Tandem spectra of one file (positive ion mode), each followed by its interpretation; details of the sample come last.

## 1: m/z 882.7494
big peaks (>50%): 882.752 [C56H100NO6+ precursor]
mid-size peaks (15-50%): 865.723
small peaks (<15%): 337.274 [C21H37O3+]	549.486 [C35H65O4+]	561.487 [C36H65O4+]	573.485	583.471 [C38H63O4+]	585.486 [C38H65O4+]	587.502 [C38H67O4+]	589.515	595.472 [C39H63O4+]	597.486 [C39H65O4+]	599.502 [C39H67O4+]	601.519 [C39H69O4+]	611.501 [C40H67O4+]	623.504 [C41H67O4+]	847.716 [C56H95O5+]	879.913
Interpretation: Composition C56H100NO6+; not identified further. Class: Glycerolipids. Estimated probability 0.99. Elutes at 10.0 min.

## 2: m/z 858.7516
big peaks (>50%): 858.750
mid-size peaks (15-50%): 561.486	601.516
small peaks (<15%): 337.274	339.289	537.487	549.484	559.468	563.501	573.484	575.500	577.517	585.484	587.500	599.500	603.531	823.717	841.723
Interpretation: Best ion formula, uncertain: C54H100NO6+. The call may need more than this one scan. Elutes at 10.2 min.

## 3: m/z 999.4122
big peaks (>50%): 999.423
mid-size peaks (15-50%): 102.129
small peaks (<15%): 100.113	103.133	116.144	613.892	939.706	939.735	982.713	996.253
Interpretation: Low-mass fragments fit 116.144 C7H18N+, 102.129 C6H16N+. Formula: undetermined. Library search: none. Elutes at 10.5 min.

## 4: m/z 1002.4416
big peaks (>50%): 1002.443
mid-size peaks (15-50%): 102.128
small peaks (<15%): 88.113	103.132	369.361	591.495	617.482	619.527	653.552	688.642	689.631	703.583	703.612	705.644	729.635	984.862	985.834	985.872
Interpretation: Low-mass fragments fit 102.128 C6H16N+, 88.113 C5H14N+. Formula: undetermined. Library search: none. Elutes at 10.5 min.

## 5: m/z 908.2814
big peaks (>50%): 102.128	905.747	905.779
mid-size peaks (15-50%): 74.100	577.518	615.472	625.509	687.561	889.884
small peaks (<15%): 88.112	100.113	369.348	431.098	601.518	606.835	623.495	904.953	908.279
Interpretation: Low-mass fragments fit 102.128 C6H16N+, 100.113 C6H14N+, 88.112 C5H14N+. Formula: undetermined. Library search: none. Elutes at 10.6 min.

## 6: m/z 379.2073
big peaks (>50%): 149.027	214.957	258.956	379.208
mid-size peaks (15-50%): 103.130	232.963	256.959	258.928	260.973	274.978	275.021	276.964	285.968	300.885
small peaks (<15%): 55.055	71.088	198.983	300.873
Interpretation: Low-mass fragments fit 55.055 C4H7+. Formula: undetermined. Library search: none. Elutes at 11.7 min.

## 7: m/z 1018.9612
big peaks (>50%): 1018.970 [C65H128NO6+ precursor]
mid-size peaks (15-50%): 745.703
small peaks (<15%): 551.502	577.517 [C37H69O4+]	579.533 [C37H71O4+]	605.549 [C39H73O4+]	607.562	633.578	635.600 [C41H79O4+]	661.609	663.629 [C43H83O4+]	689.643 [C45H85O4+]	691.657	717.674 [C47H89O4+]	719.689 [C47H91O4+]	773.733	1001.936
Interpretation: Composition C65H128NO6+; not identified further. Estimated probability 0.99. Elutes at 12.2 min.

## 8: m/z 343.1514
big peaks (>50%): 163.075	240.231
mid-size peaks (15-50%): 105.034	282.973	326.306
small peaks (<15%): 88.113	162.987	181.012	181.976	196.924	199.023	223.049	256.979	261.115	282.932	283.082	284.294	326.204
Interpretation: Low-mass fragments fit 88.113 C5H14N+. Formula: undetermined. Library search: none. Elutes at 12.4 min.

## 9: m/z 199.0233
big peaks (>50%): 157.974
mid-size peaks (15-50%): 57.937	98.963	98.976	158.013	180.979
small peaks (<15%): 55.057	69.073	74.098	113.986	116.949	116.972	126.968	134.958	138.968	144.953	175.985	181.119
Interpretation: Reads as inorganic or metal-containing ion. Estimated probability 0.80. Elutes at 12.5 min.

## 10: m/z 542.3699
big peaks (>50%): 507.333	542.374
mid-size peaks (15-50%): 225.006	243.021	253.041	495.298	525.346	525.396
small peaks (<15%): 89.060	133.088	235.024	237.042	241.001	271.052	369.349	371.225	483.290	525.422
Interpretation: Mass differences fit NH3 to 525.346, H2O + NH3 to 507.333. Low-mass fragments fit 89.060 C4H9O2+. Formula: undetermined. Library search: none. Elutes at 12.9 min.

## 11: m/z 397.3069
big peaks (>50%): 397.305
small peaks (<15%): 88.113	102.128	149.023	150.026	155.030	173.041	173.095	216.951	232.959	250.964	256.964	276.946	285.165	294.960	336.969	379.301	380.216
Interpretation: Mass differences fit H2O to 379.301. Low-mass fragments fit 102.128 C6H16N+, 88.113 C5H14N+. Formula: undetermined. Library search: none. Elutes at 13.0 min.

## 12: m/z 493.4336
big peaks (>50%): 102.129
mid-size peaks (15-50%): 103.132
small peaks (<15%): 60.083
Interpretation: Low-mass fragments fit 102.129 C6H16N+. Candidate ion formulas, none certain: C30H57N2O3+ 0.16. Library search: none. Elutes at 13.0 min.

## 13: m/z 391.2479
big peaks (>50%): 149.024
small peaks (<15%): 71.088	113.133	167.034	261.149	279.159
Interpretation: Candidate ion formulas, none certain: C23H35O5+ 0.52. The first would be C23H34O5 as [M+H]+. If C23H35O5+: fragment formulas: 279.159 C16H23O4+, 167.034 C8H7O4+, 149.024 C8H5O3+. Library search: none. Elutes at 13.1 min.

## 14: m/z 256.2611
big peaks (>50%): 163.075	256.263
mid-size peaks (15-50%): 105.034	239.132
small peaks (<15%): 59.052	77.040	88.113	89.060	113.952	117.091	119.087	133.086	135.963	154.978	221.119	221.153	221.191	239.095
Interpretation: Best ion formula, uncertain: C16H34NO+. The call may need more than this one scan. Elutes at 13.4 min.

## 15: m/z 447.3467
big peaks (>50%): 149.023 [C8H5O3+]	447.350 [C28H47O4+ precursor]
mid-size peaks (15-50%): 333.302 [C19H41O4+]	343.011
small peaks (<15%): 85.102 [C6H13+]	102.130	167.035 [C8H7O4+]	283.001	307.195	308.991	327.003	350.326	365.131	386.996	387.206	406.312	430.285	430.296
Interpretation: C28H47O4+; most likely C28H46O4 as [M+H]+. No structure assigned. Class: Benzene and substituted derivatives. This scan alone may not settle the call. Estimated probability 0.84. Elutes at 14.2 min.
Possible structures for C28H46O4 [M+H]+ (probability): bis(2-propylheptyl) benzene-1,2-dicarboxylate, CCCCCC(CCC)COC(=O)c1ccccc1C(=O)OCC(CCC)CCCCC (6%); Didecyl phthalate, CCCCCCCCCCOC(=O)c1ccccc1C(=O)OCCCCCCCCCC (6%); not listed (88%)

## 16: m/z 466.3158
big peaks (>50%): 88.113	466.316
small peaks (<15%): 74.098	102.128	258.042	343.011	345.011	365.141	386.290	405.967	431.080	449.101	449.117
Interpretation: Low-mass fragments fit 102.128 C6H16N+, 88.113 C5H14N+, 74.098 C4H12N+. Candidate ion formulas, none certain: C26H44NO6+ 0.32. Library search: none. Elutes at 14.3 min.

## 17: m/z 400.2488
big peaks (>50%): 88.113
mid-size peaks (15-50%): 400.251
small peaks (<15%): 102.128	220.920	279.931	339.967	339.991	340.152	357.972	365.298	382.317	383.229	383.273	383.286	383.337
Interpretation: Low-mass fragments fit 102.128 C6H16N+, 88.113 C5H14N+. Formula: undetermined. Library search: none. Elutes at 15.3 min.

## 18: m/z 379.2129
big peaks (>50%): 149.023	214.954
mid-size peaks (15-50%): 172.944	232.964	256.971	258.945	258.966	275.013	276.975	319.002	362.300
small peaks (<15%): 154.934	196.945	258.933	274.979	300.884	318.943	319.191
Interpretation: Formula: undetermined. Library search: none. Elutes at 15.6 min.

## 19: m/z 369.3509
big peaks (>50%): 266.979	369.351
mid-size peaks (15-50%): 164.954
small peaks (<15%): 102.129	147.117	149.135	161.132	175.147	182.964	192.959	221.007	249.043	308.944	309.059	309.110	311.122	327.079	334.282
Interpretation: Low-mass fragments fit 161.132 C12H17+, 147.117 C11H15+. Formula: undetermined. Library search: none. Elutes at 15.8 min.

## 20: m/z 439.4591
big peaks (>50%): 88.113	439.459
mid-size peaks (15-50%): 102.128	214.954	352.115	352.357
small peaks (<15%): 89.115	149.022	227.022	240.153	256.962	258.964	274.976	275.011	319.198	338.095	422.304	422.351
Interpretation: Low-mass fragments fit 102.128 C6H16N+, 88.113 C5H14N+. Candidate ion formulas, none certain: C28H59N2O+ 0.11. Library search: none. Elutes at 17.0 min.

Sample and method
Organism or sample type: Rattus norvegicus
Run details: material: plasma; time: 52 weeks of diet; genotype: high capacity runner; method: reversed phase LC-QTOF; treatment: caloric restriction 40%; feeding state: Fed
Project: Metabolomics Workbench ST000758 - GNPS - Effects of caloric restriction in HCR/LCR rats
